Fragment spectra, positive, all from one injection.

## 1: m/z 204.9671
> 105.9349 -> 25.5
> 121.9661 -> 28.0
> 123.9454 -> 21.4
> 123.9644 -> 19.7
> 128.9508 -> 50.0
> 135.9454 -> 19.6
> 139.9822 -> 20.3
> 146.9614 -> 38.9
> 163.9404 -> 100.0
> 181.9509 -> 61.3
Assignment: Reads as inorganic or metal-containing ion. (p = 0.80). RT 6.7 min.

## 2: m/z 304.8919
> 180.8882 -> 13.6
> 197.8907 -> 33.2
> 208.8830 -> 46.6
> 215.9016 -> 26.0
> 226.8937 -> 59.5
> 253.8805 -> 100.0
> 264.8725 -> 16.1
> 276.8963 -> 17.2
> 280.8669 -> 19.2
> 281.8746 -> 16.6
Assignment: Reads as inorganic or metal-containing ion. (p = 0.80). RT 6.8 min.

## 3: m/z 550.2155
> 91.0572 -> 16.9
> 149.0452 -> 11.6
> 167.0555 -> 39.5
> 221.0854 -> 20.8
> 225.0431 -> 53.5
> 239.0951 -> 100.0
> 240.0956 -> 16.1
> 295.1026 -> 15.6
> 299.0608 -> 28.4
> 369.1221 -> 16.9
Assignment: Reads as siloxane background ion. (p = 0.95). RT 6.8 min.

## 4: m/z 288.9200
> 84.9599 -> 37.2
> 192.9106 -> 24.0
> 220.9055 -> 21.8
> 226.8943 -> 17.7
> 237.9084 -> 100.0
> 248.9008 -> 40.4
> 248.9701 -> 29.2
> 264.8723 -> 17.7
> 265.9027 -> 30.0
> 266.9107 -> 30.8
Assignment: Reads as inorganic or metal-containing ion. (p = 0.80). RT 6.9 min.

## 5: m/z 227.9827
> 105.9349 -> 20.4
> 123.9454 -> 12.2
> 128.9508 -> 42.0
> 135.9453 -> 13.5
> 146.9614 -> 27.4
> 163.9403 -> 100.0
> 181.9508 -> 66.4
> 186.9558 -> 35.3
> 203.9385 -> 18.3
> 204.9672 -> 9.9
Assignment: Reads as inorganic or metal-containing ion. (p = 0.80). RT 6.9 min.

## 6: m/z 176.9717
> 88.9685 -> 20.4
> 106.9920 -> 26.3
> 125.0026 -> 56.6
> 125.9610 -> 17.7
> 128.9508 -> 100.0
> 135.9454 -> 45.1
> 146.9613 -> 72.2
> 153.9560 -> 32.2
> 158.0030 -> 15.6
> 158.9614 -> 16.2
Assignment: Reads as inorganic or metal-containing ion. (p = 0.80). RT 6.7 min.

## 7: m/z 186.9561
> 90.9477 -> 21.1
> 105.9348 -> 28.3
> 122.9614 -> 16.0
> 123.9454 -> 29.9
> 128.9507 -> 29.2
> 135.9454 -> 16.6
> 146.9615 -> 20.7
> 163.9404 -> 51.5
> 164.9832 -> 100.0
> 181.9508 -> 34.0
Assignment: Reads as inorganic or metal-containing ion. (p = 0.80). RT 6.9 min.

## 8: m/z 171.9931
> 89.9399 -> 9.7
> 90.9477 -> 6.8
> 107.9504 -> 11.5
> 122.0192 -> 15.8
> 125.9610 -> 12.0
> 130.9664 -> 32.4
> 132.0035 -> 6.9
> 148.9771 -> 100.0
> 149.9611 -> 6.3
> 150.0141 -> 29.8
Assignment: Reads as inorganic or metal-containing ion. (p = 0.80). RT 6.8 min.

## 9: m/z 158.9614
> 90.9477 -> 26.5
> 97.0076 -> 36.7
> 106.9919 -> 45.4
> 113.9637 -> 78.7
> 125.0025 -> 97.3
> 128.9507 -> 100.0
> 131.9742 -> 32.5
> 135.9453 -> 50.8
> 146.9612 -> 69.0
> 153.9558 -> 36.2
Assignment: Reads as inorganic or metal-containing ion. (p = 0.80). RT 6.8 min.

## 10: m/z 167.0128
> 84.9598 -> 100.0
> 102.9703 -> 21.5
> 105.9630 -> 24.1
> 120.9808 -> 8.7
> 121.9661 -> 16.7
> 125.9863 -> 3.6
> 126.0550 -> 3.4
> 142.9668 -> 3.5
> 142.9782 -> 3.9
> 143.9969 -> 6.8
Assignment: Reads as inorganic or metal-containing ion. (p = 0.80). RT 6.8 min.

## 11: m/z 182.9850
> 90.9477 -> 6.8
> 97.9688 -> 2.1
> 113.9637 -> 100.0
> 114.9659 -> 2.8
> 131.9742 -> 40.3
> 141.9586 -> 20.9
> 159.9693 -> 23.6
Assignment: Reads as inorganic or metal-containing ion. (p = 0.80). RT 6.8 min.

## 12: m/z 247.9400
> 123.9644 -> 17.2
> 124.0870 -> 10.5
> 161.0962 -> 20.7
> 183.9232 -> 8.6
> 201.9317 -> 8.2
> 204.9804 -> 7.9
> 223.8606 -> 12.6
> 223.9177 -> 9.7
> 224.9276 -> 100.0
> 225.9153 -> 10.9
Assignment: Reads as inorganic or metal-containing ion. (p = 0.80). RT 6.7 min.

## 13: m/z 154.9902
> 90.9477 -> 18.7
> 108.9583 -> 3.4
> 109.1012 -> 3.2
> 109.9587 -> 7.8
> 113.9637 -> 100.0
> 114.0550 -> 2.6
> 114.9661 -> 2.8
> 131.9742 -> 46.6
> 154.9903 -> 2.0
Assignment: Reads as iron adduct ion (FeC4H7N2O+). (p = 0.92). RT 6.8 min.

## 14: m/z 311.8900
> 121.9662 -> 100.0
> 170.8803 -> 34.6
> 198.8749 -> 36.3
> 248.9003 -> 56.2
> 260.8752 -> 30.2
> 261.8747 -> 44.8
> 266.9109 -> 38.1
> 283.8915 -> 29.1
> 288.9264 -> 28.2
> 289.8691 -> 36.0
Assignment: Reads as inorganic or metal-containing ion. (p = 0.80). RT 6.8 min.

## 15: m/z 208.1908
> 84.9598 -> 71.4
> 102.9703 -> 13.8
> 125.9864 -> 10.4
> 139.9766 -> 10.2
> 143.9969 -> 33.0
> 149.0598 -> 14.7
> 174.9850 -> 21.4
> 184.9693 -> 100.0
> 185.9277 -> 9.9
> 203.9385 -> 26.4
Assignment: Tentative composition C10H26NO3+. This spectrum alone may not be enough to confirm it. Some main peaks are unassigned, so the spectrum may be mixed. RT 6.8 min.

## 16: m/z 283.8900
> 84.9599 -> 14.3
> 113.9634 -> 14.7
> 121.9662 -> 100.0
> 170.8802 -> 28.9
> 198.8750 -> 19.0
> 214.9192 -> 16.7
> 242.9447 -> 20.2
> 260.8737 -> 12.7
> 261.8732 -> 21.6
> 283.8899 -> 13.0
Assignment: Reads as inorganic or metal-containing ion. (p = 0.80). RT 6.8 min.

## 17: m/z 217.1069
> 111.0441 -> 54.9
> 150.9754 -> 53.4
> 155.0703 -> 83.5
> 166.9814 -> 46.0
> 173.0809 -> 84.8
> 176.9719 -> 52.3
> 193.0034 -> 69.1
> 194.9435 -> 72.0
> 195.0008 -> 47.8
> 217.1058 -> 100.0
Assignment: Tentative composition C10H17O5+. A better scan would help confirm this. RT 6.9 min.

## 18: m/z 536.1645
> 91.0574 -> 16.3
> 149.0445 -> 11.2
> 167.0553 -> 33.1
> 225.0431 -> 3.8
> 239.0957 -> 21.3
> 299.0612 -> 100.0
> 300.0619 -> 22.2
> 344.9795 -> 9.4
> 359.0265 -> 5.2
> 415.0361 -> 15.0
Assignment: Reads as siloxane background ion. (p = 0.95). RT 6.8 min.

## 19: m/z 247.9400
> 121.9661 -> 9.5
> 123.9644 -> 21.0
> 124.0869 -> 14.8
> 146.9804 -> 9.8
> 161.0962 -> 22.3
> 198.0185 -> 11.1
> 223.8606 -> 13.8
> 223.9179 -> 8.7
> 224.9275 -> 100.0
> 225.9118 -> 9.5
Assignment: Reads as inorganic or metal-containing ion. (p = 0.80). RT 6.9 min.

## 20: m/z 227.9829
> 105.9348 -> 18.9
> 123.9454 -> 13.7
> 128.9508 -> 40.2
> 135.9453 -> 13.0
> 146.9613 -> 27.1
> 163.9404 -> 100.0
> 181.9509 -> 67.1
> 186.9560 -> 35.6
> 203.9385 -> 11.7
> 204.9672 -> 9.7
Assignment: Reads as inorganic or metal-containing ion. (p = 0.80). RT 6.8 min.

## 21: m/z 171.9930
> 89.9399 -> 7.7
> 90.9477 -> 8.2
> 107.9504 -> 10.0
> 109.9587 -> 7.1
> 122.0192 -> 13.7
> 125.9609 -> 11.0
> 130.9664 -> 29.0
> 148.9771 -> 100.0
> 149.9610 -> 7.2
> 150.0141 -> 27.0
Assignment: Reads as inorganic or metal-containing ion. (p = 0.80). RT 6.9 min.

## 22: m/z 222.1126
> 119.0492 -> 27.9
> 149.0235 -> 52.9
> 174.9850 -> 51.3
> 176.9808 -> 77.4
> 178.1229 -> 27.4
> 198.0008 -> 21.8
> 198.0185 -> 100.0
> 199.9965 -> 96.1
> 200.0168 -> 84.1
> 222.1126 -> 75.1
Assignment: Ion C12H16NO3+, likely [M+H]+ of C12H15NO3; structure open. Some main peaks are unassigned, so the spectrum may be mixed. RT 6.7 min.

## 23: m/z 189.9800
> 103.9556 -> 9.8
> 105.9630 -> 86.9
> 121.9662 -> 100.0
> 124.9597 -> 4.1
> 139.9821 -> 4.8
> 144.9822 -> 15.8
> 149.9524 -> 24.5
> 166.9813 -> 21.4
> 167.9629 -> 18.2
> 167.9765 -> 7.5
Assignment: Reads as inorganic or metal-containing ion. (p = 0.80). RT 6.9 min.

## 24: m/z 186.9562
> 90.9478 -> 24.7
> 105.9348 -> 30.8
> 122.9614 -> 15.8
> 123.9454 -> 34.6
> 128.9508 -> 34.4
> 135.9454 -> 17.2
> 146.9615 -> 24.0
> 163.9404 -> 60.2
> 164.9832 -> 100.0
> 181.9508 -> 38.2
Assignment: Reads as inorganic or metal-containing ion. (p = 0.80). RT 6.8 min.

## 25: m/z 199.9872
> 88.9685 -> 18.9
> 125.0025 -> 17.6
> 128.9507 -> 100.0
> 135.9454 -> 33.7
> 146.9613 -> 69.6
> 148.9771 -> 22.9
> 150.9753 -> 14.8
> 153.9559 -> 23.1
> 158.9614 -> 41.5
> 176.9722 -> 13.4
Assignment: Reads as inorganic or metal-containing ion. (p = 0.80). RT 6.8 min.

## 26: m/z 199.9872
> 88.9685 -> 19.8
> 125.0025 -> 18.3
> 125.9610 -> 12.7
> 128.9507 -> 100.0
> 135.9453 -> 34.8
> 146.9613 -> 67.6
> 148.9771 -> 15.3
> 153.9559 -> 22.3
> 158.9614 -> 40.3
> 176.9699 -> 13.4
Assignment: Reads as inorganic or metal-containing ion. (p = 0.80). RT 6.8 min.

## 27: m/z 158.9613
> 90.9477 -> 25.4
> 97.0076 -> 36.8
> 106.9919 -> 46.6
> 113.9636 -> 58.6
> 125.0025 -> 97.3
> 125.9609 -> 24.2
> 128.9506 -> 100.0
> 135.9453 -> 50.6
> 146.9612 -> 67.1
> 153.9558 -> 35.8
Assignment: Reads as inorganic or metal-containing ion. (p = 0.80). RT 6.7 min.

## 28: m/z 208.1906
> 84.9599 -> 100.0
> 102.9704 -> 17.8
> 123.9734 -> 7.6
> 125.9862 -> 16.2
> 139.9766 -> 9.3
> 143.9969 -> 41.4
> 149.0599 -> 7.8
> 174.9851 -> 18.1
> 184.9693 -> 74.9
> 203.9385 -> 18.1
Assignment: Tentative composition C10H26NO3+. This spectrum alone may not be enough to confirm it. Some main peaks are unassigned, so the spectrum may be mixed. RT 6.7 min.

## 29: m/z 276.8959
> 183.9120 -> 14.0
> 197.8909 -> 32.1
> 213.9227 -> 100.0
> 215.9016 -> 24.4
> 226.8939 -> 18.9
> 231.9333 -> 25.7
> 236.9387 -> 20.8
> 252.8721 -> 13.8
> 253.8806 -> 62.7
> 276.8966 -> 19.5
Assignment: Reads as inorganic or metal-containing ion. (p = 0.80). RT 6.8 min.

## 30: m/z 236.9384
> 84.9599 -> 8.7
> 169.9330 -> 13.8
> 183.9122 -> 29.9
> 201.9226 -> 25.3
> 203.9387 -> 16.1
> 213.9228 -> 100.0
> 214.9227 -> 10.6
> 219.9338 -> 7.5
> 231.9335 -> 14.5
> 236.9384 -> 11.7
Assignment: Reads as inorganic or metal-containing ion. (p = 0.80). RT 6.8 min.

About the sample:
MS platform: Q Exactive
Run type: blank
Data set: ONR RatStudy
Keywords: Sleep Deprivation
